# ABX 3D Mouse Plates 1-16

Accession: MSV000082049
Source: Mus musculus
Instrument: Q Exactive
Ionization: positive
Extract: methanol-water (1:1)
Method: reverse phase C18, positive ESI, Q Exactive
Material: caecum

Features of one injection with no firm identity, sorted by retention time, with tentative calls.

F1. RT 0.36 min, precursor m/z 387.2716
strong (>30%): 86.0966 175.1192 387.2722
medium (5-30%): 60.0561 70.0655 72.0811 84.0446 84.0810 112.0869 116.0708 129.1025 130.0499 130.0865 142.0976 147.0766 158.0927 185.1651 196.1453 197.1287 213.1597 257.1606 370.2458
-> Tentatively isoleucylvalylarginine, CCC(C)C(N)C(=O)NC(C(=O)NC(CCCN=C(N)N)C(=O)O)C(C)C or a related isomer (C17H34N6O4, [M+H]+). Class: Polypeptides. Confidence 0.52.
Candidates for C17H34N6O4 [M+H]+, with the chance of each: isoleucylvalylarginine, CCC(C)C(N)C(=O)NC(C(=O)NC(CCCN=C(N)N)C(=O)O)C(C)C, p=19%; leucylvalylarginine, CC(C)CC(N)C(=O)NC(C(=O)NC(CCCNC(=N)N)C(=O)O)C(C)C, p=8%; valylleucylarginine, CC(C)CC(NC(=O)C(N)C(C)C)C(=O)NC(CCCN=C(N)N)C(=O)O, p=5%; VIR, CCC(C)C(NC(=O)C(N)C(C)C)C(=O)NC(CCCN=C(N)N)C(=O)O, p=5%; other, p=63%
Peak assignments: m/z 387.2722 C17H35N6O4+ (precursor); m/z 370.2458 C17H32N5O4+ (NH3 lost); m/z 257.1606 C11H21N4O3+; m/z 213.1597 C11H21N2O2+; m/z 197.1287 C10H17N2O2+; m/z 196.1453 C10H18N3O+; m/z 185.1651 C10H21N2O+; m/z 175.1192 C6H15N4O2+; m/z 158.0927 C6H12N3O2+; m/z 147.0766 C5H11N2O3+; m/z 142.0976 C6H12N3O+; m/z 130.0865 C6H12NO2+; m/z 130.0499 C5H8NO3+; m/z 116.0708 C5H10NO2+; m/z 112.0869 C5H10N3+; m/z 86.0966 C5H12N+; m/z 84.0810 C5H10N+; m/z 84.0446 C4H6NO+; m/z 72.0811 C4H10N+; m/z 70.0655 C4H8N+

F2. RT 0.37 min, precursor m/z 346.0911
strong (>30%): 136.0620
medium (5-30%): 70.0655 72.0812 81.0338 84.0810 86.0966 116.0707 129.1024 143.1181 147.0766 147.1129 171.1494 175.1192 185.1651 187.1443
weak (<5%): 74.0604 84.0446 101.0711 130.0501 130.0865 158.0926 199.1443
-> Likely formula C11H16N5O6P ([M+H]+, ion C11H17N5O6P+). Class: Purine nucleotides. This scan alone may not settle the call. Confidence 0.92.
Candidates for C11H16N5O6P [M+H]+, with the chance of each: COP(=O)(O)OCC1OC(n2cnc3c(N)ncnc32)CC1O, p=12%; COC1CC(n2cnc3c(N)ncnc32)OC1COP(=O)(O)O, p=12%; other, p=76%
Peak assignments: m/z 158.0926 C6H12N3O2+; m/z 147.0766 C5H11N2O3+; m/z 143.1181 C7H15N2O+; m/z 136.0620 C5H6N5+; m/z 130.0865 C6H12NO2+; m/z 130.0501 C5H8NO3+; m/z 116.0707 C5H10NO2+; m/z 86.0966 C5H12N+; m/z 84.0810 C5H10N+; m/z 84.0446 C4H6NO+; m/z 81.0338 C5H5O+; m/z 74.0604 C3H8NO+; m/z 72.0812 C4H10N+; m/z 70.0655 C4H8N+

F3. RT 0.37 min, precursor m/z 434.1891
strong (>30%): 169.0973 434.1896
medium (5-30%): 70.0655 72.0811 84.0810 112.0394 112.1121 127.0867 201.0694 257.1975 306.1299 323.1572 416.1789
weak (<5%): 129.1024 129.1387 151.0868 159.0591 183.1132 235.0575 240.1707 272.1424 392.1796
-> Likely formula C17H31N5O4S2 ([M+H]+, ion C17H32N5O4S2+). Class: Carboxylic acids and derivatives. Confidence 0.87.
Peak assignments: m/z 434.1896 C17H32N5O4S2+ (precursor); m/z 416.1789 C17H30N5O3S2+ (H2O lost); m/z 392.1796 C15H30N5O3S2+ (C2H2O lost); m/z 323.1572 C12H27N4O2S2+; m/z 306.1299 C12H24N3O2S2+; m/z 272.1424 C12H22N3O2S+; m/z 257.1975 C12H25N4O2+; m/z 240.1707 C12H22N3O2+; m/z 183.1132 C9H15N2O2+; m/z 169.0973 C8H13N2O2+; m/z 159.0591 C6H11N2OS+; m/z 151.0868 C8H11N2O+; m/z 129.1387 C7H17N2+; m/z 127.0867 C6H11N2O+; m/z 112.1121 C7H14N+; m/z 112.0394 C5H6NO2+; m/z 84.0810 C5H10N+; m/z 72.0811 C4H10N+; m/z 70.0655 C4H8N+

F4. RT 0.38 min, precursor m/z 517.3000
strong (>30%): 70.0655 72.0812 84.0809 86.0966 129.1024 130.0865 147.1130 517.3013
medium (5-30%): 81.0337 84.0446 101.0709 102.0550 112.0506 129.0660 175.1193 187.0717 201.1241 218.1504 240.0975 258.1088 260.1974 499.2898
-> Tentative composition C22H41N6O8+. Confidence 0.75.
Peak assignments: m/z 517.3013 C22H41N6O8+ (precursor); m/z 499.2898 C22H39N6O7+ (H2O lost); m/z 260.1974 C12H26N3O3+; m/z 258.1088 C10H16N3O5+; m/z 240.0975 C10H14N3O4+; m/z 218.1504 C9H20N3O3+; m/z 201.1241 C9H17N2O3+; m/z 187.0717 C7H11N2O4+; m/z 175.1193 C6H15N4O2+; m/z 147.1130 C6H15N2O2+; m/z 130.0865 C6H12NO2+; m/z 129.0660 C5H9N2O2+; m/z 112.0506 C4H6N3O+; m/z 102.0550 C4H8NO2+; m/z 101.0709 C4H9N2O+; m/z 86.0966 C5H12N+; m/z 84.0809 C5H10N+; m/z 84.0446 C4H6NO+; m/z 81.0337 C5H5O+; m/z 72.0812 C4H10N+; m/z 70.0655 C4H8N+

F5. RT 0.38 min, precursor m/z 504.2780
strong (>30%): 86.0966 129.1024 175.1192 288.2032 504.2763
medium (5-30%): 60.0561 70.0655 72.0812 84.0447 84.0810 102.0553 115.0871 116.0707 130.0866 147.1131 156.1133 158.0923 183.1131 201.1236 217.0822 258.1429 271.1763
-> Small ions: 158.0923 C6H12N3O2+, 156.1133 C7H14N3O+, 147.1131 C6H15N2O2+, 130.0866 C6H12NO2+, 116.0707 C5H10NO2+, 115.0871 C5H11N2O+, 102.0553 C4H8NO2+, 86.0966 C5H12N+, 84.0810 C5H10N+, 84.0447 C4H6NO+, 72.0812 C4H10N+, 70.0655 C4H8N+. No confident formula. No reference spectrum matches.

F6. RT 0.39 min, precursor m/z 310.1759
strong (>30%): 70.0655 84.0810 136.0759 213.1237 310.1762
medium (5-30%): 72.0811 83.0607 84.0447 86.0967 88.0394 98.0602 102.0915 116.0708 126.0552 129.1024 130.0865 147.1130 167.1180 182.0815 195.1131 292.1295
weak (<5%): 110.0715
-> Likely Pro-Pro-Pro, O=C(O)C1CCCN1C(=O)C1CCCN1C(=O)C1CCCN1 or a close isomer (C15H23N3O4, [M+H]+). Class: Polypeptides. Confidence 0.71.
Candidates for C15H23N3O4 [M+H]+, with the chance of each: Pro-Pro-Pro, O=C(O)C1CCCN1C(=O)C1CCCN1C(=O)C1CCCN1, p=71%; other, p=29%
Peak assignments: m/z 310.1762 C15H24N3O4+ (precursor); m/z 213.1237 C10H17N2O3+ (C5H7NO lost); m/z 195.1131 C10H15N2O2+; m/z 182.0815 C9H12NO3+; m/z 167.1180 C9H15N2O+; m/z 147.1130 C6H15N2O2+; m/z 136.0759 C8H10NO+; m/z 130.0865 C6H12NO2+; m/z 126.0552 C6H8NO2+; m/z 116.0708 C5H10NO2+; m/z 110.0715 C5H8N3+; m/z 102.0915 C5H12NO+; m/z 98.0602 C5H8NO+; m/z 88.0394 C3H6NO2+; m/z 86.0967 C5H12N+; m/z 84.0810 C5H10N+; m/z 84.0447 C4H6NO+; m/z 83.0607 C4H7N2+; m/z 72.0811 C4H10N+; m/z 70.0655 C4H8N+

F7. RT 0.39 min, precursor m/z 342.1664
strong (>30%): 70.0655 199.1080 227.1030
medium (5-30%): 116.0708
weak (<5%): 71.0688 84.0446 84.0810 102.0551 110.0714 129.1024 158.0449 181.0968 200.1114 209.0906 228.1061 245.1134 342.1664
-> Likely Pro-Glu-Pro, O=C(O)CCC(NC(=O)C1CCCN1)C(=O)N1CCCC1C(=O)O or a close isomer (C15H23N3O6, [M+H]+). Class: Polypeptides. Confidence 0.73.
Candidates for C15H23N3O6 [M+H]+, with the chance of each: Pro-Glu-Pro, O=C(O)CCC(NC(=O)C1CCCN1)C(=O)N1CCCC1C(=O)O, p=73%; other, p=27%
Peak assignments: m/z 342.1664 C15H24N3O6+ (precursor); m/z 227.1030 C10H15N2O4+; m/z 199.1080 C9H15N2O3+; m/z 116.0708 C5H10NO2+; m/z 70.0655 C4H8N+

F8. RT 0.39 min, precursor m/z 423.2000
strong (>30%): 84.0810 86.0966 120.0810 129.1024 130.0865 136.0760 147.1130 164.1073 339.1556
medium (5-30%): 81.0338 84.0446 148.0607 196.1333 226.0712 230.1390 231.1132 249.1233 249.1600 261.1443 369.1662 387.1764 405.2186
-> Small ions: 164.1073 C10H14NO+, 147.1130 C6H15N2O2+, 136.0760 C8H10NO+, 130.0865 C6H12NO2+, 120.0810 C8H10N+, 86.0966 C5H12N+, 84.0810 C5H10N+, 84.0446 C4H6NO+, 81.0338 C5H5O+. No confident formula. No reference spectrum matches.

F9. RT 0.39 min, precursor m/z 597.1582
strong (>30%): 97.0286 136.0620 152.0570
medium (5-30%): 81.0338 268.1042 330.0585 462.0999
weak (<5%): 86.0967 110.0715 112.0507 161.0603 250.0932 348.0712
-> Tentatively Nc1ncnc2c1ncn2C1OC(COP(=O)(O)OC2C(CO)OC(n3cnc4c(N)ncnc43)C2O)C(O)C1O or a related isomer (C20H25N10O10P, [M+H]+). Class: Purine nucleotides. Confidence 0.52.
Candidates for C20H25N10O10P [M+H]+, with the chance of each: Nc1ncnc2c1ncn2C1OC(COP(=O)(O)OC2C(CO)OC(n3cnc4c(N)ncnc43)C2O)C(O)C1O, p=32%; Nc1ncnc2c1ncn2C1OC(COP(=O)(O)OC2C(O)C(CO)OC2n2cnc3c(N)ncnc32)C(O)C1O, p=10%; Nc1ncnc2c1ncn2C1OC(COP(=O)(O)OCC2OC(n3cnc4c(N)ncnc43)C(O)C2O)C(O)C1O, p=4%; COC1OC(n2cnc3c(N)ncnc32)C(O)C1OP(=O)(O)OCC1OC(n2cnc3c(N)ncnc32)C(O)C1O, p=4%; other, p=50%
Peak assignments: m/z 152.0570 C5H6N5O+; m/z 136.0620 C5H6N5+; m/z 97.0286 C5H5O2+; m/z 81.0338 C5H5O+

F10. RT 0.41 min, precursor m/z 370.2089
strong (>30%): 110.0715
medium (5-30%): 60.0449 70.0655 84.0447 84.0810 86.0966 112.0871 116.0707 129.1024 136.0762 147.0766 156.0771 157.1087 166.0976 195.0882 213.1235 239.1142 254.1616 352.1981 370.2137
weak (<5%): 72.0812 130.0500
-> Likely formula C16H27N5O5 ([M+H]+, ion C16H28N5O5+). Confidence 0.75.
Peak assignments: m/z 352.1981 C16H26N5O4+ (H2O lost); m/z 254.1616 C11H20N5O2+; m/z 239.1142 C10H15N4O3+; m/z 213.1235 C10H17N2O3+; m/z 195.0882 C8H11N4O2+; m/z 166.0976 C8H12N3O+; m/z 157.1087 C6H13N4O+; m/z 156.0771 C6H10N3O2+; m/z 147.0766 C5H11N2O3+; m/z 136.0762 C8H10NO+; m/z 130.0500 C5H8NO3+; m/z 116.0707 C5H10NO2+; m/z 112.0871 C5H10N3+; m/z 110.0715 C5H8N3+; m/z 86.0966 C5H12N+; m/z 84.0810 C5H10N+; m/z 84.0447 C4H6NO+; m/z 72.0812 C4H10N+; m/z 70.0655 C4H8N+; m/z 60.0449 C2H6NO+

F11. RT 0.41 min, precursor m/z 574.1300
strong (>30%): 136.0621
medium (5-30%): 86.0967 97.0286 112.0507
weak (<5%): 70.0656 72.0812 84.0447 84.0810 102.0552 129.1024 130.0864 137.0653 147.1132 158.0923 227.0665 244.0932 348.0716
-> Likely formula C19H24N7O12P ([M+H]+, ion C19H25N7O12P+). Confidence 0.98.
Candidates for C19H24N7O12P [M+H]+, with the chance of each: Nc1ncnc2c1ncn2C1OC(CO)C(OP(=O)(O)OCC2OC(n3ccc(=O)[nH]c3=O)C(O)C2O)C1O, p=25%; Uridylyladenosine, Nc1ncnc2c1ncn2C1OC(COP(=O)(O)OC2C(CO)OC(n3ccc(=O)[nH]c3=O)C2O)C(O)C1O, p=17%; other, p=58%
Peak assignments: m/z 136.0621 C5H6N5+; m/z 112.0507 C4H6N3O+; m/z 97.0286 C5H5O2+; m/z 86.0967 C5H12N+; m/z 70.0656 C4H8N+

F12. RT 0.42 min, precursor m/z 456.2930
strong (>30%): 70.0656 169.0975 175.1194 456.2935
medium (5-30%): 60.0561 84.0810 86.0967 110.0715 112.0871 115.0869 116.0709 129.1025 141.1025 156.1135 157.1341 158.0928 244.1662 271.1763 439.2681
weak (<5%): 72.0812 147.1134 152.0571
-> Mass differences fit NH3 to 439.2681. Small ions: 169.0975 C8H13N2O2+, 157.1341 C8H17N2O+, 147.1134 C6H15N2O2+, 141.1025 C7H13N2O+, 116.0709 C5H10NO2+, 115.0869 C5H11N2O+, 112.0871 C5H10N3+, 110.0715 C5H8N3+, 86.0967 C5H12N+, 84.0810 C5H10N+, 72.0812 C4H10N+, 70.0656 C4H8N+. No confident formula. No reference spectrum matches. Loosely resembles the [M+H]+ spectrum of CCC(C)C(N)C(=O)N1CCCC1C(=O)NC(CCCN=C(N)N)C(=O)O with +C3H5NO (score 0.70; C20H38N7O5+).

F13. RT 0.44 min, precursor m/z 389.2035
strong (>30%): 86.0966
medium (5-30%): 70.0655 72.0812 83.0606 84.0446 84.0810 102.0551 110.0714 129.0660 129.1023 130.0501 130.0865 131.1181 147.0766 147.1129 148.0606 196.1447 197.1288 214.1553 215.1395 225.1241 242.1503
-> Tentatively Leu-Gln-Glu, CC(C)CC(N)C(=O)NC(CCC(N)=O)C(=O)NC(CCC(=O)O)C(=O)O or a related isomer (C16H28N4O7, [M+H]+). Confidence 0.51.
Candidates for C16H28N4O7 [M+H]+, with the chance of each: Ile-Gln-Glu, CCC(C)C(N)C(=O)NC(CCC(N)=O)C(=O)NC(CCC(=O)O)C(=O)O, p=17%; Leu-Gln-Glu, CC(C)CC(N)C(=O)NC(CCC(N)=O)C(=O)NC(CCC(=O)O)C(=O)O, p=11%; other, p=72%
Peak assignments: m/z 242.1503 C11H20N3O3+; m/z 225.1241 C11H17N2O3+; m/z 215.1395 C10H19N2O3+; m/z 214.1553 C10H20N3O2+; m/z 197.1288 C10H17N2O2+; m/z 196.1447 C10H18N3O+; m/z 148.0606 C5H10NO4+; m/z 147.1129 C6H15N2O2+; m/z 147.0766 C5H11N2O3+; m/z 131.1181 C6H15N2O+; m/z 130.0865 C6H12NO2+; m/z 130.0501 C5H8NO3+; m/z 129.0660 C5H9N2O2+; m/z 110.0714 C5H8N3+; m/z 102.0551 C4H8NO2+; m/z 86.0966 C5H12N+; m/z 84.0810 C5H10N+; m/z 84.0446 C4H6NO+; m/z 83.0606 C4H7N2+; m/z 72.0812 C4H10N+; m/z 70.0655 C4H8N+

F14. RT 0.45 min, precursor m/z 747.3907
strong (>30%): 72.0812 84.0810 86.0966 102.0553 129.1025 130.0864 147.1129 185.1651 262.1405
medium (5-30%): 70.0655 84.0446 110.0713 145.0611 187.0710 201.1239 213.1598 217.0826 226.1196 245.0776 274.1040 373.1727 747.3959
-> Tentatively CC(C)CC(NC(=O)C(N)C(C)C)C(=O)NC(CO)C(=O)NCC(=O)NC(CCC(=O)O)C(=O)NC(CC(=O)O)C(=O)NC(CCCCN)C(=O)O or a related isomer (C31H54N8O13, [M+H]+). Confidence 0.52.
Candidates for C31H54N8O13 [M+H]+, with the chance of each: CC(C)CC(NC(=O)C(N)C(C)C)C(=O)NC(CO)C(=O)NCC(=O)NC(CCC(=O)O)C(=O)NC(CC(=O)O)C(=O)NC(CCCCN)C(=O)O, p=33%; other, p=67%
Peak assignments: m/z 747.3959 C31H55N8O13+ (precursor); m/z 226.1196 C10H16N3O3+; m/z 213.1598 C11H21N2O2+; m/z 201.1239 C9H17N2O3+; m/z 187.0710 C7H11N2O4+; m/z 185.1651 C10H21N2O+; m/z 147.1129 C6H15N2O2+; m/z 145.0611 C5H9N2O3+; m/z 130.0864 C6H12NO2+; m/z 110.0713 C5H8N3+; m/z 102.0553 C4H8NO2+; m/z 86.0966 C5H12N+; m/z 84.0810 C5H10N+; m/z 84.0446 C4H6NO+; m/z 72.0812 C4H10N+; m/z 70.0655 C4H8N+

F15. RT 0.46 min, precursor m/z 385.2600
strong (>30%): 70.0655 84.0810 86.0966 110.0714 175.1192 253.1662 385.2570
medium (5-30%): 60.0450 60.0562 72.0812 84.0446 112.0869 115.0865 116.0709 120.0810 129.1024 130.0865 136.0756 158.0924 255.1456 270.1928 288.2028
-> Small ions: 158.0924 C6H12N3O2+, 130.0865 C6H12NO2+, 120.0810 C8H10N+, 116.0709 C5H10NO2+, 115.0865 C5H11N2O+, 112.0869 C5H10N3+, 110.0714 C5H8N3+, 86.0966 C5H12N+, 84.0810 C5H10N+, 84.0446 C4H6NO+, 72.0812 C4H10N+, 70.0655 C4H8N+, 60.0450 C2H6NO+. Candidate ion formulas, none certain: C22H33N4O2+ 0.12. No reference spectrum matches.
